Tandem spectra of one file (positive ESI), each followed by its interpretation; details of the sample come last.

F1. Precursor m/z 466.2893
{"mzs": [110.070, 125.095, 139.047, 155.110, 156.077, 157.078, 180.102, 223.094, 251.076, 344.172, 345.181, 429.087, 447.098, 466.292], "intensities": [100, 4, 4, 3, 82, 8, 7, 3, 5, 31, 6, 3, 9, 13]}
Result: Tentative composition C24H40N3O6+. Observed at 3.9 min.
Peak formulas, by exact mass: 466.292: C24H40N3O6+ precursor; 125.095: C8H13O+; 110.070: C5H8N3+

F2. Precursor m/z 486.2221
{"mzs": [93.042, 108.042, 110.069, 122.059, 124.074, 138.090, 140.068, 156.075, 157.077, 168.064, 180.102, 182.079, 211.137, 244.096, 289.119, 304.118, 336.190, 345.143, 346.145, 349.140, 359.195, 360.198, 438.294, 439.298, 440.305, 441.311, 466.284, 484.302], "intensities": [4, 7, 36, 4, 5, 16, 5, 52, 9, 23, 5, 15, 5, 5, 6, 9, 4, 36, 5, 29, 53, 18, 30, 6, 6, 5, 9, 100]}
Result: Fragments with one fitting formula: 156.075 C6H10N3O2+, 110.069 C5H8N3+. Possible markers: 110.069 (histidine immonium). Formula: undetermined. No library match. Observed at 3.9 min.

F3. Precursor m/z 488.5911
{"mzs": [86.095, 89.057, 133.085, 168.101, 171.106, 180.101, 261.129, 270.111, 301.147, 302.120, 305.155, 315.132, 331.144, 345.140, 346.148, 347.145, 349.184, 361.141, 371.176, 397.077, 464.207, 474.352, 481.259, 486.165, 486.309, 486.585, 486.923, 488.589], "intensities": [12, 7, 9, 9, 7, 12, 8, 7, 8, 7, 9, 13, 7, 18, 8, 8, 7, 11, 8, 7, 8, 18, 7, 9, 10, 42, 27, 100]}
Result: Fragments with one fitting formula: 168.101 C9H14NO2+, 133.085 C6H13O3+, 86.095 C5H12N+. Possible markers: 133.085 (polyethylene glycol unit), 86.095 (leucine or isoleucine immonium). Formula: undetermined. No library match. Observed at 4.0 min.

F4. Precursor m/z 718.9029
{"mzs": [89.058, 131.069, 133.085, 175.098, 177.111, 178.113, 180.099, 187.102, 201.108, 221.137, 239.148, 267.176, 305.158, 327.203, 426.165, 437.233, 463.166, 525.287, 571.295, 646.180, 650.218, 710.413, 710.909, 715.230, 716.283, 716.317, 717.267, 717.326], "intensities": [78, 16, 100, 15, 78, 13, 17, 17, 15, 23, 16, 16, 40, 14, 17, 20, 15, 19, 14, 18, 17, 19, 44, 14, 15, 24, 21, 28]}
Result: Fragments with one fitting formula: 131.069 C6H11O3+, 89.058 C4H9O2+. Possible markers: 89.058 (polyethylene glycol unit). Formula: undetermined. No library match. Observed at 4.0 min.

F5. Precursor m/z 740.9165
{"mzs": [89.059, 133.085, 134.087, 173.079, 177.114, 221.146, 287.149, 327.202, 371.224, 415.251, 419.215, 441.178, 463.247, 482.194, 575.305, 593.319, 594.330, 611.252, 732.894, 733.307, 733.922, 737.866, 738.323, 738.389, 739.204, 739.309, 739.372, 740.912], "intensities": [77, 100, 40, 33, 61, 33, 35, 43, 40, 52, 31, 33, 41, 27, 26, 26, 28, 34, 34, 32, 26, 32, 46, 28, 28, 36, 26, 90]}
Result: Fragments with one fitting formula: 133.085 C6H13O3+, 89.059 C4H9O2+. Possible markers: 133.085 (polyethylene glycol unit), 89.059 (polyethylene glycol unit). Formula: undetermined. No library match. Observed at 4.0 min.

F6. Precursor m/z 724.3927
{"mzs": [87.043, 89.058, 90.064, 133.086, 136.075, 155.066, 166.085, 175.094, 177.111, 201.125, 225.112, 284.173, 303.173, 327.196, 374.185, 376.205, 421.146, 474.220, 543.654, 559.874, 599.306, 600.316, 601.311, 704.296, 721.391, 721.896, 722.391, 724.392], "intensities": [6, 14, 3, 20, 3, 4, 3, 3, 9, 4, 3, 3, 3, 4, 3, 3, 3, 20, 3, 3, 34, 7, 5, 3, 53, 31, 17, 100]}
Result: Fragments with one fitting formula: 136.075 C8H10NO+, 133.086 C6H13O3+, 89.058 C4H9O2+, 87.043 C4H7O2+. Possible markers: 133.086 (polyethylene glycol unit), 89.058 (polyethylene glycol unit). Formula: undetermined. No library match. Observed at 4.0 min.

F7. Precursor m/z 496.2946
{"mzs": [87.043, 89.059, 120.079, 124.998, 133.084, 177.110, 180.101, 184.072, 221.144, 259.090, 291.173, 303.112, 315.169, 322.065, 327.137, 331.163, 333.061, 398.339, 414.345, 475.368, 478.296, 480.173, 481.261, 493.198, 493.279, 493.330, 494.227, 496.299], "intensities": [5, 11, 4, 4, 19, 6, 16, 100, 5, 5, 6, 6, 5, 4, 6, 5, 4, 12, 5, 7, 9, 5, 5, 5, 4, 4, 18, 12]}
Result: Fragments with one fitting formula: 89.059 C4H9O2+, 87.043 C4H7O2+. Formula: undetermined. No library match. Observed at 4.1 min.

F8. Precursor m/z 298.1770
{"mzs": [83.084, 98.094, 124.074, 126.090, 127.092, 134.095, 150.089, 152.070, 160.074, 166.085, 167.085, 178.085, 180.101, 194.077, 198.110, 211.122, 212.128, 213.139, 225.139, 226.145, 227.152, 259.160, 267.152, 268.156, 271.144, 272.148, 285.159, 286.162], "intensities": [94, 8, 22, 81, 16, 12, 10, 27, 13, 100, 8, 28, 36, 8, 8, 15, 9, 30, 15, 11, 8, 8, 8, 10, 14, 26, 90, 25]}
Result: Fragments with one fitting formula: 152.070 C8H10NO2+, 134.095 C9H12N+, 83.084 C6H11+. Formula: undetermined. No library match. Observed at 4.1 min.

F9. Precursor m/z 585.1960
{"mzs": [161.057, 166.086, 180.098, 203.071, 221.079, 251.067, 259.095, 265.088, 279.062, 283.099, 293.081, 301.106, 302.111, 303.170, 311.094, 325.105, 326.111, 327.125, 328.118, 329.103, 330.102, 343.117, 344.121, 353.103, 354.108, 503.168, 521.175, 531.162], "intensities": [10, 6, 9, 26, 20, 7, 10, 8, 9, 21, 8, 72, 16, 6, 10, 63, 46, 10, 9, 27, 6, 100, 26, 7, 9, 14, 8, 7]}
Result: Tentative composition C30H33O12+. Observed at 4.3 min.

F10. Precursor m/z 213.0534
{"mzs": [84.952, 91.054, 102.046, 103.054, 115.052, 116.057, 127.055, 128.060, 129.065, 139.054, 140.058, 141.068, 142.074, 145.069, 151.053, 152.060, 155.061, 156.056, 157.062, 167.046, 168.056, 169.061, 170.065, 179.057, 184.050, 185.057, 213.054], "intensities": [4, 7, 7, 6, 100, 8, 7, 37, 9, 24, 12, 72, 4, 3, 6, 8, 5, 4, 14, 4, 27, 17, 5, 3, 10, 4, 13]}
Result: [M+H]+ of C13H8O3, probably urolithin B, O=c1oc2cc(O)ccc2c2ccccc12. Likely class: Coumarins and derivatives. Observed at 4.6 min.
Peak formulas, by exact mass: 213.054: C13H9O3+ precursor; 185.057: C12H9O2+ (loss of CO); 184.050: C12H8O2+•; 168.056: C12H8O+•; 151.053: C12H7+ (loss of CH2O3); 141.068: C11H9+ (loss of C2O3); 128.060: C10H8+•; 115.052: C9H7+ (loss of C4H2O3)
Candidates for C13H8O3 [M+H]+, with the chance of each: urolithin B, O=c1oc2cc(O)ccc2c2ccccc12, p=0.82; 4-hydroxybenzo[c]chromen-6-one, O=c1oc2c(O)cccc2c2ccccc12, p=0.04; none of these, p=0.14

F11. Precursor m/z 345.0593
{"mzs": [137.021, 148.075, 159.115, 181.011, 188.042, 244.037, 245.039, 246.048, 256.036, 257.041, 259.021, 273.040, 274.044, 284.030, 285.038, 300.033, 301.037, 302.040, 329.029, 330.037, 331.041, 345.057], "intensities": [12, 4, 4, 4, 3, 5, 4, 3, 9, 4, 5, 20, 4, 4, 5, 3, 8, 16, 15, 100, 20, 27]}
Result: Ion formula C17H13O8+; adduct and structure open. A better scan would help confirm this. Observed at 4.8 min.

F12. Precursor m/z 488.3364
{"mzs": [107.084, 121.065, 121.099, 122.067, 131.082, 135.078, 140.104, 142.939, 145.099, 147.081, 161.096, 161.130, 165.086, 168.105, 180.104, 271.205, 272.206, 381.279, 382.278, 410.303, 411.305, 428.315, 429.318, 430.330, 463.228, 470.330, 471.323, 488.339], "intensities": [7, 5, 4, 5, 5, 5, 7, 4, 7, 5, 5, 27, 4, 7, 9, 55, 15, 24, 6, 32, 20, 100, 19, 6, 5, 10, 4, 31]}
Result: Tentative composition C29H46NO5+. A better scan would help confirm this. Observed at 4.9 min.

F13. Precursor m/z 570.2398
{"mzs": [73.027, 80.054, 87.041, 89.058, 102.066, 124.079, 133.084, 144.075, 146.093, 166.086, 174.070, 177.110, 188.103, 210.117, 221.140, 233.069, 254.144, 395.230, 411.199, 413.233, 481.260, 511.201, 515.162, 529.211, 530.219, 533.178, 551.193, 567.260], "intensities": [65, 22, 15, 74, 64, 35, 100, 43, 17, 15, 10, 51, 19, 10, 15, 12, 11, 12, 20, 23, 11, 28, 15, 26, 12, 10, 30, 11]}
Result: Fragments with one fitting formula: 166.086 C9H12NO2+, 89.058 C4H9O2+. Possible markers: 89.058 (polyethylene glycol unit). Formula: undetermined. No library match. Observed at 4.9 min.

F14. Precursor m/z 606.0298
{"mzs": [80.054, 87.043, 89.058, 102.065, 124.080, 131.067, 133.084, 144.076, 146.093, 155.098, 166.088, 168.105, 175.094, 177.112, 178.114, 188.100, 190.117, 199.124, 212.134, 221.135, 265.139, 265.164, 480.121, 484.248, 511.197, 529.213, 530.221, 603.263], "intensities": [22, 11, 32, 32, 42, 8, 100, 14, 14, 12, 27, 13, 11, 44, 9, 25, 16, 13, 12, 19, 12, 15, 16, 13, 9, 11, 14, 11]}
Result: Fragments with one fitting formula: 102.065 C3H8N3O+, 89.058 C4H9O2+, 87.043 C4H7O2+. Possible markers: 89.058 (polyethylene glycol unit). Formula: undetermined. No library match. Observed at 5.0 min.

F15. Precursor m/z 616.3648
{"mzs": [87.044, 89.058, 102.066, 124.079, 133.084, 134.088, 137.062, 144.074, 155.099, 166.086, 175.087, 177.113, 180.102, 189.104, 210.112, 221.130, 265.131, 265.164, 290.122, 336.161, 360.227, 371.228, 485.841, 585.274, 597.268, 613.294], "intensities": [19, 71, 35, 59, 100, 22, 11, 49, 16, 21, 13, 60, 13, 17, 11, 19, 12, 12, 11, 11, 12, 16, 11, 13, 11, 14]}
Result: Fragments with one fitting formula: 166.086 C9H12NO2+, 87.044 C4H7O2+. Formula: undetermined. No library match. Observed at 5.1 min.

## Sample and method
Organism or sample type: Homo sapiens
Acquired on: maXis
Preparation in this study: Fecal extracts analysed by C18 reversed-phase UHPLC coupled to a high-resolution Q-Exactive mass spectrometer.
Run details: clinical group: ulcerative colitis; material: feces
Dataset: IBD Severity Part 2 Human Samples
MassIVE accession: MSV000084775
